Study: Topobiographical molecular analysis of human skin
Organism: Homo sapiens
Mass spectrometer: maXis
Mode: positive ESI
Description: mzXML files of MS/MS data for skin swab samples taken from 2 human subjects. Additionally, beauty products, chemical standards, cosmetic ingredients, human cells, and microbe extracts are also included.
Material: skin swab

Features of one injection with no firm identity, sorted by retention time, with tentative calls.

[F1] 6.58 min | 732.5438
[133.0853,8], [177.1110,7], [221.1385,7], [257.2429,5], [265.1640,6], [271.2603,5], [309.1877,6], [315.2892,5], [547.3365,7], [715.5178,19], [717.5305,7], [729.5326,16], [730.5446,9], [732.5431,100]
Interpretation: Tentative composition C36H78NO13+. Estimated probability 0.75.
Fragment ions: m/z 133.0853 C6H13O3+; m/z 177.1110 C8H17O4+; m/z 221.1385 C10H21O5+; m/z 265.1640 C12H25O6+; m/z 271.2603 C17H35O2+; m/z 309.1877 C14H29O7+; m/z 315.2892 C19H39O3+; m/z 715.5178 C36H75O13+ loss of NH3; m/z 732.5431 C36H78NO13+ precursor

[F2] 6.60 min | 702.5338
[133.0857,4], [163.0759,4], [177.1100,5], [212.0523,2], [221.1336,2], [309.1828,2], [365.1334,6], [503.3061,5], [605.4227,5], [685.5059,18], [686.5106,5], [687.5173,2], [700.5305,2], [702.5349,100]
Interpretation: Ion C35H76NO12+, likely [M+NH4]+ of C35H72O12; structure open. Likely class: Organooxygen compounds. Estimated probability 0.89.
Fragment ions: m/z 133.0857 C6H13O3+; m/z 163.0759 C10H11O2+; m/z 177.1100 C8H17O4+; m/z 212.0523 C9H10NO5+; m/z 221.1336 C17H17+; m/z 309.1828 C21H25O2+; m/z 503.3061 C22H47O12+ loss of C13H29N; m/z 685.5059 C35H73O12+ loss of NH3
Candidates for C35H72O12 [M+NH4]+, with the chance of each: 30% CCCCCCCCCCCCCOCCOCCOCCOCCOCCOCCOCCOCCOCCOCCOCCO; 6% CC(C)CCCCCCCCCCOCCOCCOCCOCCOCCOCCOCCOCCOCCOCCOCCO; 64% not listed

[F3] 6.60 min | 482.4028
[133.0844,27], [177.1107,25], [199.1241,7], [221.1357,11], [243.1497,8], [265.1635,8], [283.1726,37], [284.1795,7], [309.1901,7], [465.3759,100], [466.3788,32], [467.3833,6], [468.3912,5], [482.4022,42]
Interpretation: Ion C25H56NO7+, likely [M+NH4]+ of C25H52O7; structure open. Likely class: Organooxygen compounds. Estimated probability 0.86.
Fragment ions: m/z 265.1635 C12H25O6+; m/z 283.1726 C12H27O7+ loss of C13H29N; m/z 465.3759 C25H53O7+ loss of NH3; m/z 482.4022 C25H56NO7+ precursor
Candidates for C25H52O7 [M+NH4]+, with the chance of each: 33% CCCCCCCCCCCCCOCCOCCOCCOCCOCCOCCO; 15% CC(C)CCCCCCCCCCOCCOCCOCCOCCOCCOCCO; 52% not listed

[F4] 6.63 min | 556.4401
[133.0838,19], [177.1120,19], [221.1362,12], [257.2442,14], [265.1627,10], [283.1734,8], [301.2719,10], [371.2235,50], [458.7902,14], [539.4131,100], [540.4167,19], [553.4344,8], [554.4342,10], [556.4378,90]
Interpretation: Tentatively Octaethylene glycol monododecyl ether, CCCCCCCCCCCCOCCOCCOCCOCCOCCOCCOCCOCCO or a related isomer (C28H58O9, [M+NH4]+). Estimated probability 0.58.
Fragment ions: m/z 133.0838 C6H13O3+; m/z 177.1120 C8H17O4+; m/z 221.1362 C10H21O5+; m/z 257.2442 C16H33O2+; m/z 265.1627 C12H25O6+; m/z 283.1734 C12H27O7+; m/z 301.2719 C18H37O3+; m/z 371.2235 C16H35O9+ loss of C12H27N; m/z 539.4131 C28H59O9+ loss of NH3
Candidates for C28H58O9 [M+NH4]+, with the chance of each: 58% Octaethylene glycol monododecyl ether, CCCCCCCCCCCCOCCOCCOCCOCCOCCOCCOCCOCCO; 42% not listed

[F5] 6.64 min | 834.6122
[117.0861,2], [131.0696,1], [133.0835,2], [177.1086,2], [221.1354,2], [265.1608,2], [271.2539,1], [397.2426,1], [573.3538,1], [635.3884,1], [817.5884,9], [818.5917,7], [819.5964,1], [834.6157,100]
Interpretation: Tentative composition C41H88NO15+. This scan alone may not settle the call.

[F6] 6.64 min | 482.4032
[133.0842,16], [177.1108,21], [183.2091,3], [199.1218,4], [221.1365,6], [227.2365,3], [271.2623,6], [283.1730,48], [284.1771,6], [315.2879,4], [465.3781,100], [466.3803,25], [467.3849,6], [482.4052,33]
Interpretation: Ion C25H56NO7+, likely [M+NH4]+ of C25H52O7; structure open. Likely class: Organooxygen compounds. Estimated probability 0.87.
Fragment ions: m/z 283.1730 C12H27O7+ loss of C13H29N; m/z 465.3781 C25H53O7+ loss of NH3; m/z 482.4052 C25H56NO7+ precursor
Candidates for C25H52O7 [M+NH4]+, with the chance of each: 33% CCCCCCCCCCCCCOCCOCCOCCOCCOCCOCCO; 15% CC(C)CCCCCCCCCCOCCOCCOCCOCCOCCOCCO; 52% not listed

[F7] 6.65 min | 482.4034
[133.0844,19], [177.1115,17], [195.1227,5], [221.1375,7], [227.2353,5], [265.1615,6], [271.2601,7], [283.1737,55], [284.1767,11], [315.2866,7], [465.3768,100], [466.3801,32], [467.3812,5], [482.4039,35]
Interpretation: Ion C25H56NO7+, likely [M+NH4]+ of C25H52O7; structure open. Likely class: Organooxygen compounds. Estimated probability 0.88.
Fragment ions: m/z 195.1227 C8H19O5+; m/z 227.2353 C15H31O+; m/z 265.1615 C12H25O6+; m/z 283.1737 C12H27O7+ loss of C13H29N; m/z 465.3768 C25H53O7+ loss of NH3; m/z 482.4039 C25H56NO7+ precursor
Candidates for C25H52O7 [M+NH4]+, with the chance of each: 33% CCCCCCCCCCCCCOCCOCCOCCOCCOCCOCCO; 15% CC(C)CCCCCCCCCCOCCOCCOCCOCCOCCOCCO; 52% not listed

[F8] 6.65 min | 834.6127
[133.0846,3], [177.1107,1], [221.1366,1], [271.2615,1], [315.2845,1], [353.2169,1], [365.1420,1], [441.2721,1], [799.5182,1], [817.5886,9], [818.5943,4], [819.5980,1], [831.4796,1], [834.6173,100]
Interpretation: Ion C41H88NO15+, likely [M+NH4]+ of C41H84O15; structure open. Likely class: Organooxygen compounds. This scan alone may not settle the call. Estimated probability 0.78.
Fragment ions: m/z 133.0846 C6H13O3+; m/z 177.1107 C8H17O4+; m/z 221.1366 C10H21O5+; m/z 271.2615 C17H35O2+; m/z 315.2845 C19H39O3+; m/z 353.2169 C16H33O8+; m/z 365.1420 C15H25O10+; m/z 817.5886 C41H85O15+ loss of NH3; m/z 834.6173 C41H88NO15+ precursor
Candidates for C41H84O15 [M+NH4]+, with the chance of each: 13% CCCCCCCCCCCCCOCCOCCOCCOCCOCCOCCOCCOCCOCCOCCOCCOCCOCCOCCO; 4% CC(C)CCCCCCCCCCOCCOCCOCCOCCOCCOCCOCCOCCOCCOCCOCCOCCOCCOCCO; 83% not listed

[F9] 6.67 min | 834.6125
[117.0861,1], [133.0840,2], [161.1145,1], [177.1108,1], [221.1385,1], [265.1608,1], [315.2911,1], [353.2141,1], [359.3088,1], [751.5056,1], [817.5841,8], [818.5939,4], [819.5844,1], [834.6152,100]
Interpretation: Ion C41H88NO15+, likely [M+NH4]+ of C41H84O15; structure open. Likely class: Organooxygen compounds. This scan alone may not settle the call. Estimated probability 0.77.
Fragment ions: m/z 133.0840 C6H13O3+; m/z 161.1145 C8H17O3+; m/z 177.1108 C8H17O4+; m/z 221.1385 C10H21O5+; m/z 265.1608 C12H25O6+; m/z 353.2141 C16H33O8+; m/z 817.5841 C41H85O15+ loss of NH3; m/z 834.6152 C41H88NO15+ precursor
Candidates for C41H84O15 [M+NH4]+, with the chance of each: 13% CCCCCCCCCCCCCOCCOCCOCCOCCOCCOCCOCCOCCOCCOCCOCCOCCOCCOCCO; 4% CC(C)CCCCCCCCCCOCCOCCOCCOCCOCCOCCOCCOCCOCCOCCOCCOCCOCCOCCO; 83% not listed

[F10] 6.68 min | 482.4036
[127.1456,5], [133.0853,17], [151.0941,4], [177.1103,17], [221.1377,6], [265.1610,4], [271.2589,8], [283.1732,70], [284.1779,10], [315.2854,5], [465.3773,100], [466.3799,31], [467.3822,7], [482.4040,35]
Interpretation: Ion C25H56NO7+, likely [M+NH4]+ of C25H52O7; structure open. Estimated probability 0.87.
Fragment ions: m/z 127.1456 C9H19+; m/z 151.0941 C6H15O4+; m/z 283.1732 C12H27O7+ loss of C13H29N; m/z 465.3773 C25H53O7+ loss of NH3; m/z 482.4040 C25H56NO7+ precursor
Candidates for C25H52O7 [M+NH4]+, with the chance of each: 33% CCCCCCCCCCCCCOCCOCCOCCOCCOCCOCCO; 15% CC(C)CCCCCCCCCCOCCOCCOCCOCCOCCOCCO; 52% not listed

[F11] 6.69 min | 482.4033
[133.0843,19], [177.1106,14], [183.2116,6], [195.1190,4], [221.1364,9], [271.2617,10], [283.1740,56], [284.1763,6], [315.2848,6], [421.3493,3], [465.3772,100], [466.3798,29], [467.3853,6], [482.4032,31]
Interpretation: Ion C25H56NO7+, likely [M+NH4]+ of C25H52O7; structure open. Estimated probability 0.88.
Fragment ions: m/z 183.2116 C13H27+; m/z 283.1740 C12H27O7+ loss of C13H29N; m/z 465.3772 C25H53O7+ loss of NH3; m/z 482.4032 C25H56NO7+ precursor
Candidates for C25H52O7 [M+NH4]+, with the chance of each: 33% CCCCCCCCCCCCCOCCOCCOCCOCCOCCOCCO; 15% CC(C)CCCCCCCCCCOCCOCCOCCOCCOCCOCCO; 52% not listed

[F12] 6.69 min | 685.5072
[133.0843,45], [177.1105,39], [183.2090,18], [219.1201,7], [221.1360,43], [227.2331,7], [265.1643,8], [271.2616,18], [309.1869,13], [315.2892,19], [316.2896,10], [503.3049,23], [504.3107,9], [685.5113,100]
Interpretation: Tentative composition C35H73O12+. Estimated probability 0.54.
Fragment ions: m/z 133.0843 C6H13O3+; m/z 177.1105 C8H17O4+; m/z 183.2090 C13H27+; m/z 219.1201 C10H19O5+; m/z 221.1360 C10H21O5+; m/z 227.2331 C15H31O+; m/z 265.1643 C12H25O6+; m/z 271.2616 C17H35O2+; m/z 309.1869 C14H29O7+; m/z 315.2892 C19H39O3+; m/z 503.3049 C22H47O12+ loss of C13H26; m/z 685.5113 C35H73O12+ precursor
Candidates for C35H72O12 [M+H]+, with the chance of each: 41% CCCCCCCCCCCCCOCCOCCOCCOCCOCCOCCOCCOCCOCCOCCOCCO; 59% not listed

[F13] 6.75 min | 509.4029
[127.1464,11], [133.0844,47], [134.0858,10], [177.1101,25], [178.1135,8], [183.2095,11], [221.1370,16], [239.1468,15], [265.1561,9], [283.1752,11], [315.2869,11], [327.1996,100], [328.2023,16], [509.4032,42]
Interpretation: Ion C27H57O8+, likely [M+H]+ of C27H56O8; structure open. This scan alone may not settle the call. Estimated probability 0.75.
Fragment ions: m/z 127.1464 C9H19+; m/z 183.2095 C13H27+; m/z 239.1468 C10H23O6+; m/z 283.1752 C12H27O7+; m/z 315.2869 C19H39O3+ loss of C8H18O5; m/z 327.1996 C14H31O8+ loss of C13H26; m/z 509.4032 C27H57O8+ precursor
Candidates for C27H56O8 [M+H]+, with the chance of each: 20% CCCCCCCCCCCCCOCCOCCOCCOCCOCCOCCOCCO; 8% CC(C)CCCCCCCCCCOCCOCCOCCOCCOCCOCCOCCO; 72% not listed

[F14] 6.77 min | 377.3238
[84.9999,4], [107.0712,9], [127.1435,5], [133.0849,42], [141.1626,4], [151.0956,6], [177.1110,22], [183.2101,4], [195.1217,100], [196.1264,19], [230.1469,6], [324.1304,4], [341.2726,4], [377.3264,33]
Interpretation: Tentatively 2-[2-[2-(2-tridecoxyethoxy)ethoxy]ethoxy]ethanol, CCCCCCCCCCCCCOCCOCCOCCOCCO or a related isomer (C21H44O5, [M+H]+). Estimated probability 0.54.
Fragment ions: m/z 107.0712 C4H11O3+; m/z 141.1626 C10H21+; m/z 151.0956 C6H15O4+; m/z 195.1217 C8H19O5+ loss of C13H26; m/z 377.3264 C21H45O5+ precursor
Candidates for C21H44O5 [M+H]+, with the chance of each: 54% 2-[2-[2-(2-tridecoxyethoxy)ethoxy]ethoxy]ethanol, CCCCCCCCCCCCCOCCOCCOCCOCCO; 46% not listed

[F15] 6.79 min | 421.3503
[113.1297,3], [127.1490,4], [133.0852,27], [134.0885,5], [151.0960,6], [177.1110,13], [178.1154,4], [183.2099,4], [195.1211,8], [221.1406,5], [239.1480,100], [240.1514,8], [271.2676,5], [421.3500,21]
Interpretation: Ion C23H49O6+, likely [M+H]+ of C23H48O6; structure open. Estimated probability 0.75.
Fragment ions: m/z 151.0960 C6H15O4+; m/z 195.1211 C8H19O5+; m/z 239.1480 C10H23O6+ loss of C13H26; m/z 421.3500 C23H49O6+ precursor
Candidates for C23H48O6 [M+H]+, with the chance of each: 21% 2-[2-[2-[2-(2-tridecoxyethoxy)ethoxy]ethoxy]ethoxy]ethanol, CCCCCCCCCCCCCOCCOCCOCCOCCOCCO; 6% CC(C)CCCCCCCCCCOCCOCCOCCOCCOCCO; 73% not listed

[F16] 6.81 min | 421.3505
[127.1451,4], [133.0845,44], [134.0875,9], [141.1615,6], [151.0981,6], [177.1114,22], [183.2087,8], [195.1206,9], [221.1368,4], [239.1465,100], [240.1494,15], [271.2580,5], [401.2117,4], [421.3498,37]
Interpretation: Ion C23H49O6+, likely [M+H]+ of C23H48O6; structure open. Estimated probability 0.74.
Fragment ions: m/z 141.1615 C10H21+; m/z 183.2087 C13H27+; m/z 195.1206 C8H19O5+; m/z 239.1465 C10H23O6+ loss of C13H26; m/z 421.3498 C23H49O6+ precursor
Candidates for C23H48O6 [M+H]+, with the chance of each: 21% 2-[2-[2-[2-(2-tridecoxyethoxy)ethoxy]ethoxy]ethoxy]ethanol, CCCCCCCCCCCCCOCCOCCOCCOCCOCCO; 6% CC(C)CCCCCCCCCCOCCOCCOCCOCCOCCO; 73% not listed

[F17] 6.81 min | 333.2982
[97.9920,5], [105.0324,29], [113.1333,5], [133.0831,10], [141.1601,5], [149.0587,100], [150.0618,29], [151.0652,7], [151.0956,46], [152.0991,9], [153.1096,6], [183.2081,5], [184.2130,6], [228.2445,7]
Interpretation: Ion C19H41O4+, likely [M+H]+ of C19H40O4; structure open.

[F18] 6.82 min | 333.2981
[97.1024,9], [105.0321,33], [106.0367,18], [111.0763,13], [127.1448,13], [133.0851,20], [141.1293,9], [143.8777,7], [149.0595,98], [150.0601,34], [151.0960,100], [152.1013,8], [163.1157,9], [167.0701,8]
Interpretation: Tentative composition C19H41O4+. This scan alone may not settle the call.

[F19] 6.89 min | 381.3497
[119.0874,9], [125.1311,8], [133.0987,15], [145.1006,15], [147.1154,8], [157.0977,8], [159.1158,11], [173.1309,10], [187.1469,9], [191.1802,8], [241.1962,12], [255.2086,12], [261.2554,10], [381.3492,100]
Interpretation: Tentative composition C28H45+. This scan alone may not settle the call. Estimated probability 0.79.
Fragment ions: m/z 125.1311 C9H17+; m/z 133.0987 C10H13+; m/z 145.1006 C11H13+; m/z 147.1154 C11H15+; m/z 159.1158 C12H15+; m/z 173.1309 C13H17+; m/z 187.1469 C14H19+ loss of C14H26; m/z 191.1802 C14H23+ loss of C14H22; m/z 241.1962 C18H25+ loss of C10H20; m/z 255.2086 C19H27+ loss of C9H18; m/z 261.2554 C19H33+ loss of C9H12; m/z 381.3492 C28H45+ precursor

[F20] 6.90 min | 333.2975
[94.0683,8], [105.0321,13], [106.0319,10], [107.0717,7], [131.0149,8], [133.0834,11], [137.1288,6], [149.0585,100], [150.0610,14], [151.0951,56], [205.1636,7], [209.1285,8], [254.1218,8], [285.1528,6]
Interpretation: Tentative composition C19H41O4+. This scan alone may not settle the call.

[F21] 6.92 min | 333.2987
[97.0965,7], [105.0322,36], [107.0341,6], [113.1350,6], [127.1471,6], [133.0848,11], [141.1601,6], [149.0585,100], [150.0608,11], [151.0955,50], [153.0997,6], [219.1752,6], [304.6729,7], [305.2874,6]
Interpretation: Ion C19H41O4+, likely [M+H]+ of C19H40O4; structure open.

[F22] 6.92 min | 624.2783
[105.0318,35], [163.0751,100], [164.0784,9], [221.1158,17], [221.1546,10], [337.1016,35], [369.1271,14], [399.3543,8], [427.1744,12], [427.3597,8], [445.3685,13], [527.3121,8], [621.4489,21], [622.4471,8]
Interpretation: Ion C34H42NO10+, likely [M+NH4]+ of C34H38O10; structure open. Likely class: Benzene and substituted derivatives. This scan alone may not settle the call. Estimated probability 0.89.
Fragment ions: m/z 105.0318 C7H5O+; m/z 163.0751 C10H11O2+; m/z 221.1158 C13H17O3+; m/z 221.1546 C14H21O2+; m/z 369.1271 C21H21O6+; m/z 427.1744 C24H27O7+ loss of C10H15NO3

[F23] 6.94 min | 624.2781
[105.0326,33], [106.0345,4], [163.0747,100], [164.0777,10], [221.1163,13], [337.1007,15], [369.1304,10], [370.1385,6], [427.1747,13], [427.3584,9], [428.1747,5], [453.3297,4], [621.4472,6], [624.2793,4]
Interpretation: Ion C34H42NO10+, likely [M+NH4]+ of C34H38O10; structure open. This scan alone may not settle the call. Estimated probability 0.85.
Fragment ions: m/z 105.0326 C7H5O+; m/z 163.0747 C10H11O2+; m/z 221.1163 C13H17O3+; m/z 369.1304 C21H21O6+; m/z 427.1747 C24H27O7+ loss of C10H15NO3; m/z 624.2793 C34H42NO10+ precursor

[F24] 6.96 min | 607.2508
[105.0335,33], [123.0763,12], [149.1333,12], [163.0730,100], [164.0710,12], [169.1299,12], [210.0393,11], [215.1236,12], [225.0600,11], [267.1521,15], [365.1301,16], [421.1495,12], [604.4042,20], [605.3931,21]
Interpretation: Tentative composition C34H39O10+. Another ion of the same compound would help confirm this. Estimated probability 0.81.
Fragment ions: m/z 105.0335 C7H5O+; m/z 149.1333 C11H17+; m/z 163.0730 C10H11O2+; m/z 225.0600 C7H13O8+; m/z 421.1495 C21H25O9+ loss of C13H14O

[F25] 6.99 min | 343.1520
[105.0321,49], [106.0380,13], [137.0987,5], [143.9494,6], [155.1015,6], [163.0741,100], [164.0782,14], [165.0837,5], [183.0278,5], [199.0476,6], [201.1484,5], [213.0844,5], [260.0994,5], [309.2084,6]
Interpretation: Tentatively Di(propylene glycol) dibenzoate, CC(COCC(C)OC(=O)c1ccccc1)OC(=O)c1ccccc1 or a related isomer (C20H22O5, [M+H]+). This scan alone may not settle the call. Estimated probability 0.51.
Fragment ions: m/z 105.0321 C7H5O+; m/z 163.0741 C10H11O2+ loss of C10H12O3; m/z 183.0278 C8H7O5+ loss of C12H16
Candidates for C20H22O5 [M+H]+, with the chance of each: 31% Di(propylene glycol) dibenzoate, CC(COCC(C)OC(=O)c1ccccc1)OC(=O)c1ccccc1; 12% 2-(2-benzoyloxypropoxy)propyl benzoate, CC(COC(=O)c1ccccc1)OCC(C)OC(=O)c1ccccc1; 7% 3-(3-benzoyloxypropoxy)propyl benzoate, O=C(OCCCOCCCOC(=O)c1ccccc1)c1ccccc1; 50% not listed

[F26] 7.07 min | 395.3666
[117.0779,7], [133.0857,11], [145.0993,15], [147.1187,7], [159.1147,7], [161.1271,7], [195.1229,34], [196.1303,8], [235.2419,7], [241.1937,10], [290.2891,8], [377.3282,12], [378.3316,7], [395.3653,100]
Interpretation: Tentative composition C29H47+. This scan alone may not settle the call.

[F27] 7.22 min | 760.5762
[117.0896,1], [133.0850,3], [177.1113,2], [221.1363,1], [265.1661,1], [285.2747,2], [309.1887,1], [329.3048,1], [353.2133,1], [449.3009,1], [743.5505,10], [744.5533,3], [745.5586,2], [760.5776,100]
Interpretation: Tentatively CCCCCCCCCCCCCCOCCOCCOCCOCCOCCOCCOCCOCCOCCOCCOCCOCCO or a related isomer (C38H78O13, [M+NH4]+). Likely class: Organooxygen compounds. Estimated probability 0.52.
Fragment ions: m/z 117.0896 C6H13O2+; m/z 133.0850 C6H13O3+; m/z 177.1113 C8H17O4+; m/z 221.1363 C10H21O5+; m/z 285.2747 C18H37O2+; m/z 309.1887 C14H29O7+; m/z 329.3048 C20H41O3+; m/z 743.5505 C38H79O13+ loss of NH3; m/z 760.5776 C38H82NO13+ precursor
Candidates for C38H78O13 [M+NH4]+, with the chance of each: 52% CCCCCCCCCCCCCCOCCOCCOCCOCCOCCOCCOCCOCCOCCOCCOCCOCCO; 48% not listed

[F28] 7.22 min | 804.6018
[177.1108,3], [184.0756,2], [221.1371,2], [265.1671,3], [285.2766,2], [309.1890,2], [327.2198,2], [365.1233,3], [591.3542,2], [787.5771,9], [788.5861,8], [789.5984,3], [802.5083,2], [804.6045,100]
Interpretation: Composition C40H86NO14+; not identified further. Likely class: Organooxygen compounds. This scan alone may not settle the call. Estimated probability 0.93.
Fragment ions: m/z 177.1108 C8H17O4+; m/z 184.0756 C12H10NO+; m/z 221.1371 C10H21O5+; m/z 285.2766 C18H37O2+; m/z 309.1890 C14H29O7+; m/z 591.3542 C26H55O14+; m/z 787.5771 C40H83O14+ loss of NH3; m/z 804.6045 C40H86NO14+ precursor

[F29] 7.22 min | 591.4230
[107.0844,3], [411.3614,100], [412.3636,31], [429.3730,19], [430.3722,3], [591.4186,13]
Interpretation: Tentatively CCC(CCC(C)C1CCC2C3C(=O)C=C4CC(OC5OC(CO)C(O)C(O)C5O)CCC4(C)C3CCC12C)C(C)C or a related isomer (C35H58O7, [M+H]+). Likely class: Steroids and steroid derivatives. Estimated probability 0.58.
Fragment ions: m/z 411.3614 C29H47O+ loss of C6H12O6; m/z 429.3730 C29H49O2+ loss of C6H10O5; m/z 591.4186 C35H59O7+ precursor
Candidates for C35H58O7 [M+H]+, with the chance of each: 58% CCC(CCC(C)C1CCC2C3C(=O)C=C4CC(OC5OC(CO)C(O)C(O)C5O)CCC4(C)C3CCC12C)C(C)C; 42% not listed
